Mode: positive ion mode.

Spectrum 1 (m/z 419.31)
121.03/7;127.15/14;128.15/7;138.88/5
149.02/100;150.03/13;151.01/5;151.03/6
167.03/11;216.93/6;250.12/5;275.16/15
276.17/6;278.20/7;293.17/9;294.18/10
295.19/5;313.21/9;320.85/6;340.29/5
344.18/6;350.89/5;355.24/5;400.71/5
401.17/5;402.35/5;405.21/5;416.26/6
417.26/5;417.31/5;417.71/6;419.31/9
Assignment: Likely formula C26H42O4 ([M+H]+, ion C26H43O4+). Class: Benzene and substituted derivatives. It comes off at 8.9 min.

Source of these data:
Species: Cyanobacteria
Acquired on: maXis
Preparation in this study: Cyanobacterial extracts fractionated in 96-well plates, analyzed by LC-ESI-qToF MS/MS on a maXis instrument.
Method: LC-ESI-qToF MS/MS, maXis
Project: Cyanobacteria
